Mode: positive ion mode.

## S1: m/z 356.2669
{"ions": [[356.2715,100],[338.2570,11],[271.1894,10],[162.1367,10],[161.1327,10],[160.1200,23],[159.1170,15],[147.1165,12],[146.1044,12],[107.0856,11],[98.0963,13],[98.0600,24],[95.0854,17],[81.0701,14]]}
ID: Composition C24H35O2+; not identified further. The selected precursor is its M+1 isotope peak. RT = 5.0 min

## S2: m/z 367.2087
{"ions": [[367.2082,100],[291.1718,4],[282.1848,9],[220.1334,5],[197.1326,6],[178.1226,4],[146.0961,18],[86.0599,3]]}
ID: Best ion formula, uncertain: C18H32NaO6+. This scan alone may not settle the call. RT = 5.0 min

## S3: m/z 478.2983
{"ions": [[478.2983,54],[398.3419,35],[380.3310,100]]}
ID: Best ion formula, uncertain: C27H44NO4S+. (p = 0.56). RT = 4.6 min.
Assigned peaks: 478.2983 C27H44NO4S+ (precursor); 398.3419 C27H44NO+ loss of SO3; 380.3310 C27H42N+ loss of H2O4S

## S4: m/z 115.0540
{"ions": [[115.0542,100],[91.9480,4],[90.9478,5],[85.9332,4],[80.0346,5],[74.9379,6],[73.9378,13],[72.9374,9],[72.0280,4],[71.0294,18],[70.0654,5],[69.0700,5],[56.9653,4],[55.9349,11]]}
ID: Likely inorganic or metal-containing ion. This scan alone may not settle the call. (p = 0.78). RT = 4.4 min

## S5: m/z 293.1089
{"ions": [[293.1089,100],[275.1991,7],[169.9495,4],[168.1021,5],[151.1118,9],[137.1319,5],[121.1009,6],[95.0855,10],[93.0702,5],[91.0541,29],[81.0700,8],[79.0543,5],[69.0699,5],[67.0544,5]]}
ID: Low-mass fragments fit 95.0855 C7H11+, 93.0702 C7H9+, 91.0541 C7H7+, 81.0700 C6H9+, 79.0543 C6H7+, 69.0699 C5H9+, 67.0544 C5H7+. Commonly read as 91.0541 (benzyl or tropylium), though other structures fit. RT = 4.9 min

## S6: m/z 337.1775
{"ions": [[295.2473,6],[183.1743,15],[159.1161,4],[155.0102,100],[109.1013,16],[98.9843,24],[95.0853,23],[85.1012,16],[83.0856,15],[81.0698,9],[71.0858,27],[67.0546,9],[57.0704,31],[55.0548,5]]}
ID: Best ion formula, uncertain: C17H30KO4+. Another ion of the same compound would help confirm this. (p = 0.87). RT = 4.9 min.
Assigned peaks: 183.1743 C12H23O+; 159.1161 C12H15+; 155.0102 C5H8KO3+; 109.1013 C8H13+; 98.9843 C2H4KO2+; 95.0853 C7H11+; 85.1012 C6H13+; 83.0856 C6H11+; 81.0698 C6H9+; 71.0858 C5H11+; 67.0546 C5H7+; 57.0704 C4H9+; 55.0548 C4H7+

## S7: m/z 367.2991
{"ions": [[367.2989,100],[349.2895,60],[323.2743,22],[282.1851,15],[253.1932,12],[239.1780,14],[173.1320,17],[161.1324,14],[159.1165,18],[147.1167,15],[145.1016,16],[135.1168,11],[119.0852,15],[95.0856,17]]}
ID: Best ion formula, uncertain: C26H39O+. Likely class: Steroids and steroid derivatives. (p = 0.71). RT = 4.8 min.
Assigned peaks: 367.2989 C26H39O+ (precursor); 349.2895 C26H37+ loss of H2O; 323.2743 C24H35+ loss of C2H4O; 173.1320 C13H17+; 161.1324 C12H17+; 159.1165 C12H15+; 147.1167 C11H15+; 145.1016 C11H13+; 135.1168 C10H15+; 119.0852 C9H11+; 95.0856 C7H11+
Candidates, with the chance of each: CC(=O)CCCC(C)C1CCC2C3=CC=C4CC(O)CCC4(C)C3CCC21C as [M+H-H2O]+ (24%); CC(=O)CCCC(C)C1CCC2C3CC=C4CC(O)CC(O)C4(C)C3CCC12C as [M+H-2H2O]+ (11%); CCC1C(=O)C2C3CCC(C(C)CCC=O)C3(C)CCC2C2(C)CCC(O)CC12 as [M+H-2H2O]+ (7%); CC(=O)C(C)CC(C)C1CCC2C3C(=O)CC4CC(O)CCC4(C)C3CCC12C as [M+H-2H2O]+ (7%); something else (51%)

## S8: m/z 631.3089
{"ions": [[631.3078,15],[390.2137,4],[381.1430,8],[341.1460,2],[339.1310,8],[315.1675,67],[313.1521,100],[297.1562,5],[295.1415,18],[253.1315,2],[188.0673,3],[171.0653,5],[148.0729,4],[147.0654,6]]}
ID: Best ion formula, uncertain: C33H44N4NaO7+. (p = 0.63). RT = 4.5 min.
Assigned peaks: 631.3078 C33H44N4NaO7+ (precursor); 381.1430 C19H22N2NaO5+; 339.1310 C17H20N2NaO4+; 315.1675 C16H24N2NaO3+; 313.1521 C16H22N2NaO3+; 297.1562 C13H21N4O4+; 295.1415 C16H20N2NaO2+; 171.0653 C8H11O4+; 148.0729 C7H11NNaO+; 147.0654 C6H11O4+

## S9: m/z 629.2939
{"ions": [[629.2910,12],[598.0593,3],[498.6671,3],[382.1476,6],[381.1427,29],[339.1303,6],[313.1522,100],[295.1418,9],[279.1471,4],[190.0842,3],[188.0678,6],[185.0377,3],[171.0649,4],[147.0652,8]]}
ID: Ion C33H42N4NaO7+, likely [M+Na]+ of C33H42N4O7; structure open. Likely class: Tetrapyrroles and derivatives. (p = 0.82). RT = 4.5 min.
Assigned peaks: 629.2910 C33H42N4NaO7+ (precursor); 381.1427 C19H22N2NaO5+; 313.1522 C16H22N2NaO3+; 295.1418 C16H20N2NaO2+; 279.1471 C16H20N2NaO+; 188.0678 C9H11NNaO2+; 147.0652 C6H11O4+

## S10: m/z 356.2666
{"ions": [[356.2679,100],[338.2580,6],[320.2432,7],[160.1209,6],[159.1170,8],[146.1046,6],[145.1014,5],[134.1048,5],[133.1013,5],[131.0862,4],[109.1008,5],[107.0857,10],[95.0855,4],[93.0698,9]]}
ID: Best ion formula, uncertain: C24H35O2+. Likely class: Steroids and steroid derivatives. The selected precursor is its M+1 isotope peak. (p = 0.89). RT = 4.4 min

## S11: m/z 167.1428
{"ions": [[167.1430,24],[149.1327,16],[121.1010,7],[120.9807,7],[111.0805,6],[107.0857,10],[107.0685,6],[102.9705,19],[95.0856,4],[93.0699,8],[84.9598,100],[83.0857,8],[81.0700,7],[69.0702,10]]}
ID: Composition C11H19O+; not identified further. Some main peaks are unassigned, so the spectrum may be mixed. RT = 4.5 min

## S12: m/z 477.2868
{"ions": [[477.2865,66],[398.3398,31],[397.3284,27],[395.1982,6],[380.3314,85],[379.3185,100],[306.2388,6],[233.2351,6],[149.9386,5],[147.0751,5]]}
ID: Best ion formula, uncertain: C27H42NO4S+. The selected precursor is its M+1 isotope peak. RT = 4.3 min

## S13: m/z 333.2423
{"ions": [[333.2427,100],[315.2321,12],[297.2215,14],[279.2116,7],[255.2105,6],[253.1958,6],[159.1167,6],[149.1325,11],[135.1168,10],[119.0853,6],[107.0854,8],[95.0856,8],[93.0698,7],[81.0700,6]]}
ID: Ion C21H33O3+, likely [M+H]+ of C21H32O3; structure open. Likely class: Steroids and steroid derivatives. (p = 0.89). RT = 4.2 min.
Assigned peaks: 333.2427 C21H33O3+ (precursor); 315.2321 C21H31O2+ loss of H2O; 297.2215 C21H29O+ loss of 2 H2O; 255.2105 C19H27+ loss of C2H6O3; 253.1958 C19H25+ loss of C2H8O3; 159.1167 C12H15+; 149.1325 C11H17+; 135.1168 C10H15+; 119.0853 C9H11+; 107.0854 C8H11+; 95.0856 C7H11+; 93.0698 C7H9+; 81.0700 C6H9+
Candidates for C21H32O3 [M+H]+, with the chance of each: CC12CCC3C(CCC4CC(O)CCC43C)C1CC=C2C(=O)CO (in silico) (10%); Alfaxalone, CC(=O)C1CCC2C3CCC4CC(O)CCC4(C)C3C(=O)CC12C (7%); CC(=O)C1=CC(O)C2C3CCC4CC(O)CCC4(C)C3CCC12C (6%); CC(=O)C1CC2C3CCC4CC(O)CCC4(C)C3CCC2(C)C1=O (4%); CC(=O)C12OC1CC1C3CCC4CC(O)CCC4(C)C3CCC12C (3%); something else (70%)

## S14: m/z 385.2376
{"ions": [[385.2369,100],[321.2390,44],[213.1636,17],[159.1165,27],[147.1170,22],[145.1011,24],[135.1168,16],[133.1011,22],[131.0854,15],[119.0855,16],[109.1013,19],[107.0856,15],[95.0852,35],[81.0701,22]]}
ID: Best ion formula, uncertain: C24H33O4+. (p = 0.71). RT = 4.9 min.
Assigned peaks: 385.2369 C24H33O4+ (precursor); 213.1636 C16H21+; 159.1165 C12H15+; 147.1170 C11H15+; 145.1011 C11H13+; 135.1168 C10H15+; 133.1011 C10H13+; 131.0854 C10H11+; 119.0855 C9H11+; 109.1013 C8H13+; 107.0856 C8H11+; 95.0852 C7H11+; 81.0701 C6H9+

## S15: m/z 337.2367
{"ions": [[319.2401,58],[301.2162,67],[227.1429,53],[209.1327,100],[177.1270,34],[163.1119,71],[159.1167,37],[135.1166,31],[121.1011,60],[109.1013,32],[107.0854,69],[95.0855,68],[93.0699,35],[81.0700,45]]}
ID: Best ion formula, uncertain: C20H33O4+. (p = 0.88). RT = 5.0 min.
Assigned peaks: 301.2162 C20H29O2+ loss of 2 H2O; 177.1270 C12H17O+; 163.1119 C11H15O+; 159.1167 C12H15+; 135.1166 C10H15+; 121.1011 C9H13+; 109.1013 C8H13+; 107.0854 C8H11+; 95.0855 C7H11+; 93.0699 C7H9+; 81.0700 C6H9+

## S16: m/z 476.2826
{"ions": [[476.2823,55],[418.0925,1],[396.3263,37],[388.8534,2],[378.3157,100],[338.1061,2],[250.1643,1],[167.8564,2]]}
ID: Best ion formula, uncertain: C27H42NO4S+. (p = 0.87). RT = 4.3 min.
Assigned peaks: 476.2823 C27H42NO4S+ (precursor); 396.3263 C27H42NO+ loss of SO3; 378.3157 C27H40N+ loss of H2O4S

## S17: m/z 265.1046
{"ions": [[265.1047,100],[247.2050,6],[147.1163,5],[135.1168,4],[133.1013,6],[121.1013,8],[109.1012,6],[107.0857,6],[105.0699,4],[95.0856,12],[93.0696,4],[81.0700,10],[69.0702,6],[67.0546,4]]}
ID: Best ion formula, uncertain: C12H18NaO5+. (p = 0.67). RT = 4.7 min.
Assigned peaks: 265.1047 C12H18NaO5+ (precursor); 147.1163 C11H15+; 135.1168 C10H15+; 133.1013 C10H13+; 121.1013 C9H13+; 109.1012 C8H13+; 107.0857 C8H11+; 105.0699 C8H9+; 95.0856 C7H11+; 93.0696 C7H9+; 81.0700 C6H9+; 69.0702 C5H9+; 67.0546 C5H7+

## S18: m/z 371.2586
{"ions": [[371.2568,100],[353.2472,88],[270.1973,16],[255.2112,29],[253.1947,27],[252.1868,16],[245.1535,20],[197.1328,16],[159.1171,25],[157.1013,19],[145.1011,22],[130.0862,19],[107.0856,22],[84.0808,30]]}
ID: Neutral losses: H2O to 353.2472. Low-mass fragments fit 159.1171 C12H15+, 157.1013 C12H13+, 145.1011 C11H13+, 130.0862 C6H12NO2+, 107.0856 C8H11+, 84.0808 C5H10N+. Commonly read as 84.0808 (lysine or pipecolate immonium), though other structures fit. RT = 4.2 min

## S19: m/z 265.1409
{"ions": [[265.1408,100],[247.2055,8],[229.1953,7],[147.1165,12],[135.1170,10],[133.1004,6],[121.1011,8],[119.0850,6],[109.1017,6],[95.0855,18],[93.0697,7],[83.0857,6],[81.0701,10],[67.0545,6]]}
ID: Best ion formula, uncertain: C13H22NaO4+. (p = 0.65). RT = 5.0 min.
Assigned peaks: 265.1408 C13H22NaO4+ (precursor); 147.1165 C11H15+; 135.1170 C10H15+; 133.1004 C10H13+; 121.1011 C9H13+; 119.0850 C9H11+; 109.1017 C8H13+; 95.0855 C7H11+; 93.0697 C7H9+; 83.0857 C6H11+; 81.0701 C6H9+; 67.0545 C5H7+

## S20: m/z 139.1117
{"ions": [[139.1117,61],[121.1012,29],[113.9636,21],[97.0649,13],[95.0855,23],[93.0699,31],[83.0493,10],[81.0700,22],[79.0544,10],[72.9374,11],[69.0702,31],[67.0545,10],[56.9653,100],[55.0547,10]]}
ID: Composition C9H15O+; not identified further. (p = 1.00). RT = 4.7 min.
Assigned peaks: 139.1117 C9H15O+ (precursor); 121.1012 C9H13+ loss of H2O; 97.0649 C6H9O+ loss of C3H6; 95.0855 C7H11+ loss of C2H4O; 93.0699 C7H9+ loss of C2H6O; 83.0493 C5H7O+ loss of C4H8; 81.0700 C6H9+ loss of C3H6O; 79.0544 C6H7+ loss of C3H8O; 69.0702 C5H9+ loss of C4H6O; 67.0545 C5H7+ loss of C4H8O; 55.0547 C4H7+ loss of C5H8O
Candidates, with the chance of each: Trans,cis-2,6-Nonadienal, CCC=CCCC=CC=O as [M+H]+ (10%); 4-Hydroxynonenal, CCCCCC(O)C=CC=O as [M+H-H2O]+ (5%); 2-prop-2-enylcyclohexan-1-one, C=CCC1CCCCC1=O as [M+H]+ (3%); something else (82%)

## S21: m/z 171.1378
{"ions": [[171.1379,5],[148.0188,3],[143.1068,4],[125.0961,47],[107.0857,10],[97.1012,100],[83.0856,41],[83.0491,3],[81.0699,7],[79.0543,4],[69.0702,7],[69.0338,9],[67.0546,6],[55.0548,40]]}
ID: Tentatively the lipid FA 8:1 ethyl ester (C10H18O2, [M+H]+). (p = 0.68). RT = 4.6 min.
Assigned peaks: 171.1379 C10H19O2+ (precursor); 125.0961 C8H13O+ loss of C2H6O; 107.0857 C8H11+ loss of C2H8O2; 97.1012 C7H13+ loss of C3H6O2; 83.0856 C6H11+ loss of C4H8O2; 81.0699 C6H9+ loss of C4H10O2; 79.0543 C6H7+ loss of C4H12O2; 69.0702 C5H9+; 69.0338 C4H5O+; 67.0546 C5H7+; 55.0548 C4H7+

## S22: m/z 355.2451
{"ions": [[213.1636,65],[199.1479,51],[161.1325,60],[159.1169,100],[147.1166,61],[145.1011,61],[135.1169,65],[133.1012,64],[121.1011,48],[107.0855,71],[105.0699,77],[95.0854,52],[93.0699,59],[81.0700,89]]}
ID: Formula candidates: C24H35S+ (96% of fragment height); C18H36NaO5+ (96% of fragment height). Low-mass fragments fit 161.1325 C12H17+, 159.1169 C12H15+, 147.1166 C11H15+, 145.1011 C11H13+, 135.1169 C10H15+, 133.1012 C10H13+, 121.1011 C9H13+, 107.0855 C8H11+, 105.0699 C8H9+, 95.0854 C7H11+, 93.0699 C7H9+, 81.0700 C6H9+. RT = 4.4 min

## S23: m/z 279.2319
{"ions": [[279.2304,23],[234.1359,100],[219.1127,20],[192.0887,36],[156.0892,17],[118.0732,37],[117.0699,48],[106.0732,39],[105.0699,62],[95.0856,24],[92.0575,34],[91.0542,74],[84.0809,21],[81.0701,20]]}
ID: Low-mass fragments fit 105.0699 C8H9+, 95.0856 C7H11+, 91.0542 C7H7+, 81.0701 C6H9+. Commonly read as 91.0542 (benzyl or tropylium), though other structures fit. RT = 4.4 min

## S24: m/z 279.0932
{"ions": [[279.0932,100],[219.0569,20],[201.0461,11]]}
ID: Composition C18H16OP+; not identified further. RT = 4.8 min

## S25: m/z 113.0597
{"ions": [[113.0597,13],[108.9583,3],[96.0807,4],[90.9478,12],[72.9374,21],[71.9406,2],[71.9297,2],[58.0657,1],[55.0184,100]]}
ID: Ion C6H9O2+, likely [M+H]+ of C6H8O2; structure open. This scan alone may not settle the call. (p = 0.91). RT = 4.8 min.
Assigned peaks: 113.0597 C6H9O2+ (precursor); 55.0184 C3H3O+ loss of C3H6O
Candidates for C6H8O2 [M+H]+, with the chance of each: 2-(Methoxymethyl)furan, COCc1ccco1 (15%); 4-methoxy-4H-pyran, COC1C=COC=C1 (4%); 3-methoxy-2-methylfuran, COc1ccoc1C (3%); something else (78%)

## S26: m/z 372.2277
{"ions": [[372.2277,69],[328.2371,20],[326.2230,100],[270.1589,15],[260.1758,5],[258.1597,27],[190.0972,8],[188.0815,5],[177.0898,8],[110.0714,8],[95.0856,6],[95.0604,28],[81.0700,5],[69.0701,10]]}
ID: Ion C21H30N3O3+, likely [M+H]+ of C21H29N3O3; structure open. (p = 0.82). RT = 4.5 min.
Assigned peaks: 372.2277 C21H30N3O3+ (precursor); 326.2230 C20H28N3O+ loss of CH2O2; 260.1758 C15H22N3O+; 258.1597 C15H20N3O+; 190.0972 C10H12N3O+; 188.0815 C10H10N3O+; 110.0714 C5H8N3+; 95.0856 C7H11+; 95.0604 C5H7N2+; 81.0700 C6H9+; 69.0701 C5H9+

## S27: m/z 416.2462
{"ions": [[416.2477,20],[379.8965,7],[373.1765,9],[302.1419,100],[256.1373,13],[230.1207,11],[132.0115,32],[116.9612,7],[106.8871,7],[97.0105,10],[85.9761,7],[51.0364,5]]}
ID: Formula candidates: C21H38NO5S+ (54% of fragment height). RT = 4.5 min

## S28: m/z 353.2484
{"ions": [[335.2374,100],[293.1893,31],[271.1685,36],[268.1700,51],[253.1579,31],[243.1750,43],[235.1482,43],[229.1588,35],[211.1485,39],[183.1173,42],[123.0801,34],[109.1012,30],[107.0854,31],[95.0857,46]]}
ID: Composition C24H33O2+; not identified further. This scan alone may not settle the call. (p = 0.92). RT = 4.7 min.
Assigned peaks: 335.2374 C24H31O+ loss of H2O; 293.1893 C21H25O+ loss of C3H8O; 271.1685 C18H23O2+ loss of C6H10; 253.1579 C18H21O+; 243.1750 C17H23O+; 235.1482 C18H19+; 229.1588 C16H21O+; 211.1485 C16H19+; 183.1173 C14H15+; 123.0801 C8H11O+; 109.1012 C8H13+; 107.0854 C8H11+; 95.0857 C7H11+

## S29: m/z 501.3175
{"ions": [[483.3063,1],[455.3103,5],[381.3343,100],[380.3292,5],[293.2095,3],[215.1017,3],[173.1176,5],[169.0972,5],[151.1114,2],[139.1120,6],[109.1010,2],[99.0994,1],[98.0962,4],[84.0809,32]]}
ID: Low-mass fragments fit 139.1120 C9H15O+, 84.0809 C5H10N+. Commonly read as 84.0809 (lysine or pipecolate immonium), though other structures fit. RT = 4.2 min

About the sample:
Source given for the study: environmental samples
MS platform: Q Exactive
Preparation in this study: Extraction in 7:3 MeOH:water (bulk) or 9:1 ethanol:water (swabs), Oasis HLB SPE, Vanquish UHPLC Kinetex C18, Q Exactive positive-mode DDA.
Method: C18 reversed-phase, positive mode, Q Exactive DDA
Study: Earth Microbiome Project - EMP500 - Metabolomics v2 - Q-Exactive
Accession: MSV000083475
